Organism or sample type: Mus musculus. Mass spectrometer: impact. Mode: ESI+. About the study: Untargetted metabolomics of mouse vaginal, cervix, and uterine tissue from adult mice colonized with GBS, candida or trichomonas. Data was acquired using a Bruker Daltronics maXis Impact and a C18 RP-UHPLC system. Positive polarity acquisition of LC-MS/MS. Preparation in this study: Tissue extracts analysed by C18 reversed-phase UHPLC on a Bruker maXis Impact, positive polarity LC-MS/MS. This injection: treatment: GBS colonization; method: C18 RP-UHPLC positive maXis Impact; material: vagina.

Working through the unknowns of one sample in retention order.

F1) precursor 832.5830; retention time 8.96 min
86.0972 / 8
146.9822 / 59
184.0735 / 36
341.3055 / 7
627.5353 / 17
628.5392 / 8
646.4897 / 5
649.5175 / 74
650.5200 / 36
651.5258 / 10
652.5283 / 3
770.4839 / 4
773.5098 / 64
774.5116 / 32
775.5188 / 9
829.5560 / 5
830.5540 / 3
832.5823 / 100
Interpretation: Ion formula probably C46H84NNaO8P+. Class: Glycerophospholipids. Estimated probability 0.61.
Annotated peaks: m/z 86.0972 C5H12N+; m/z 146.9822 C2H5NaO4P+; m/z 341.3055 C21H41O3+; m/z 773.5098 C43H75NaO8P+ loss of C3H9N; m/z 774.5116 C42H74NNaO8P+ loss of C4H10; m/z 775.5188 C42H75NNaO8P+•; m/z 832.5823 C46H84NNaO8P+ (precursor)

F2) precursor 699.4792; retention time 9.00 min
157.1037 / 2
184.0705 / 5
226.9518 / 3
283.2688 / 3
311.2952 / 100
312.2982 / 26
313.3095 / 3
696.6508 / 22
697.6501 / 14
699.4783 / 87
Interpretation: Ion formula probably C38H69NO8P+. What was isolated is the M+1 isotope of that ion. Estimated probability 0.64.

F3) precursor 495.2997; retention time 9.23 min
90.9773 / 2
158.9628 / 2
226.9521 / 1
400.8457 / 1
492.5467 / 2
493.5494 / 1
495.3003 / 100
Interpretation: Ion formula C29H45NaO3P+; adduct and structure open. This ion alone may not settle the call.

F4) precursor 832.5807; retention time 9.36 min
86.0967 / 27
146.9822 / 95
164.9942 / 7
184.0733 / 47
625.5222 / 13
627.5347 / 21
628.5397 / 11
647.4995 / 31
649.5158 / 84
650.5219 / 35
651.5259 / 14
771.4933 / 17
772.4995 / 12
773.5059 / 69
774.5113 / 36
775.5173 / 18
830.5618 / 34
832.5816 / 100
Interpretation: Ion formula probably C46H84NNaO8P+. Class: Glycerophospholipids. Estimated probability 0.61.
Annotated peaks: m/z 86.0967 C5H12N+; m/z 146.9822 C2H5NaO4P+; m/z 628.5397 C35H76NNaO4P+; m/z 774.5113 C42H74NNaO8P+ loss of C4H10; m/z 832.5816 C46H84NNaO8P+ (precursor)

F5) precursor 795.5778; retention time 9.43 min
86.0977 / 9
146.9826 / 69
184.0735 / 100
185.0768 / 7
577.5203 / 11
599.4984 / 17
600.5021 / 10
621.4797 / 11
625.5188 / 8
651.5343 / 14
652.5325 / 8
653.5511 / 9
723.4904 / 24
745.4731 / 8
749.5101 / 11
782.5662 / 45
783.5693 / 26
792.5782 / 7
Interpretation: Ion formula probably C45H81NO8P+.

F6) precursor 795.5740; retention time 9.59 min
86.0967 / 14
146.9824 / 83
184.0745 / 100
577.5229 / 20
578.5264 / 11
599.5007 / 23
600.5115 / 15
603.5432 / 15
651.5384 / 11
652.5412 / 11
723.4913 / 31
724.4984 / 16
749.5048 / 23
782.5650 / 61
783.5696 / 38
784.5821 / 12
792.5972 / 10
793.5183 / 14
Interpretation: Ion formula probably C45H81NO8P+. What was isolated is the M+1 isotope of that ion.

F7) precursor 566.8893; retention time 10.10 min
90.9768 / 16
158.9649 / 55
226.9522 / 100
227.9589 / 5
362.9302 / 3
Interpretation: Reads as inorganic or metal-containing ion. Estimated probability 0.80.

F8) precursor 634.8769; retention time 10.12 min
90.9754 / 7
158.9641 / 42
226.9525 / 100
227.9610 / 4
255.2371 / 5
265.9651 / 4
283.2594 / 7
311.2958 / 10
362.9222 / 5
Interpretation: Reads as inorganic or metal-containing ion. Estimated probability 0.80.

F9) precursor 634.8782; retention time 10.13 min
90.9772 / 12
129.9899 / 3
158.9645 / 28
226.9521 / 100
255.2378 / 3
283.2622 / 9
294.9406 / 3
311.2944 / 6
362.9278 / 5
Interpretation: Reads as inorganic or metal-containing ion. Estimated probability 0.80.

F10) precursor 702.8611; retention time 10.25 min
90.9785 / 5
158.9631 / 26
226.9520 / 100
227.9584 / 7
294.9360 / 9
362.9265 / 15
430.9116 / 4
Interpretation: Reads as salt cluster ion (C7H14O21P2Na9+). A better scan would help confirm this. Estimated probability 0.79.

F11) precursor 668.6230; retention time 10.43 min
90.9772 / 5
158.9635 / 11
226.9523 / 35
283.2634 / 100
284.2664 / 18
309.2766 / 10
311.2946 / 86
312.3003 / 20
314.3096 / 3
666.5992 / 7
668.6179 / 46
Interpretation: Ion formula probably C41H82NO5+.
Annotated peaks: m/z 283.2634 C18H35O2+; m/z 311.2946 C20H39O2+; m/z 668.6179 C41H82NO5+ (precursor)

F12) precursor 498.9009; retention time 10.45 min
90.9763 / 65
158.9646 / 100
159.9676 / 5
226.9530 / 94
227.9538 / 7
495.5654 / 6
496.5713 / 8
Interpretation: Reads as salt cluster ion (C7H3O10F6Na6+). Estimated probability 0.96.

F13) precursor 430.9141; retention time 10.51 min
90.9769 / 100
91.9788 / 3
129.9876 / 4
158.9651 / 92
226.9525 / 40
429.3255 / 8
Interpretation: Reads as salt cluster ion (C6H6O12Na7+). Estimated probability 0.84.

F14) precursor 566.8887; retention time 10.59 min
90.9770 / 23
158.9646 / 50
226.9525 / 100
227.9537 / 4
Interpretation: Reads as inorganic or metal-containing ion. Estimated probability 0.80.

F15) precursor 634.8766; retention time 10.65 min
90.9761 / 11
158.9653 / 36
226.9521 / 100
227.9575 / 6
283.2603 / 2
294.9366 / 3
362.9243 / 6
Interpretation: Reads as inorganic or metal-containing ion. Estimated probability 0.80.

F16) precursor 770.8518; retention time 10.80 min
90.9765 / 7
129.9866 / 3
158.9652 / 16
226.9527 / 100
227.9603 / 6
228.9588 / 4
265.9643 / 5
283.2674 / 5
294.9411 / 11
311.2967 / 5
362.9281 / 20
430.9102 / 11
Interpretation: Reads as salt cluster ion (C11H7O18F6Na10+). A better scan would help confirm this. Estimated probability 0.88.

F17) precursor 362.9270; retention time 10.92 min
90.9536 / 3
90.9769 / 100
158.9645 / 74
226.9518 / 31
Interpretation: Reads as inorganic or metal-containing ion. Estimated probability 0.80.

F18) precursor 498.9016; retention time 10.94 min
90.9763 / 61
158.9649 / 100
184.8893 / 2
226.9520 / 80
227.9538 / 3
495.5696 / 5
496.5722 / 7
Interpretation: Reads as salt cluster ion (C7H3O10F6Na6+). Estimated probability 0.96.

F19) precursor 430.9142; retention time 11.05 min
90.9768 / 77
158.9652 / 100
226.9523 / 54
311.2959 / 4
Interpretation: Reads as salt cluster ion (C6H6O12Na7+). Estimated probability 0.84.

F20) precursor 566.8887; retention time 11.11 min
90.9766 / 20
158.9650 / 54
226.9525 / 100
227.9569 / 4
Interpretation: Reads as inorganic or metal-containing ion. Estimated probability 0.80.

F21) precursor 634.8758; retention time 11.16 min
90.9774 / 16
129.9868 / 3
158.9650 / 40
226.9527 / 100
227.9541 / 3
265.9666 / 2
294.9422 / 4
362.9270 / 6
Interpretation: Reads as inorganic or metal-containing ion. Estimated probability 0.80.

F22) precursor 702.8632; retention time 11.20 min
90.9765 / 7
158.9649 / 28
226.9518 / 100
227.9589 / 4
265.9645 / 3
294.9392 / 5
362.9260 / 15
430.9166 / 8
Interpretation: Reads as salt cluster ion (C7H14O21P2Na9+). A better scan would help confirm this. Estimated probability 0.70.

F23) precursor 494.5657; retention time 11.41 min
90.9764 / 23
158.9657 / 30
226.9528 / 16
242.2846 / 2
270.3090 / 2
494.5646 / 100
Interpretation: Reads as inorganic or metal-containing ion. A better scan would help confirm this. Estimated probability 0.72.

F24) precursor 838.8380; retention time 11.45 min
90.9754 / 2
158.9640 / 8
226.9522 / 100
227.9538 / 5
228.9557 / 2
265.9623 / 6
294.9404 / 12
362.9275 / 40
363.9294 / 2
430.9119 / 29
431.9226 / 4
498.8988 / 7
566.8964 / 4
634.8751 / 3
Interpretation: Reads as salt cluster ion (C12H8O20F6Na11+). Estimated probability 0.89.

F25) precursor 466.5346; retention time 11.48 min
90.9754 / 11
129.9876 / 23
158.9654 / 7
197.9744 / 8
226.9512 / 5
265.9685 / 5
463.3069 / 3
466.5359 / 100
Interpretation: Reads as inorganic or metal-containing ion. Estimated probability 0.80.
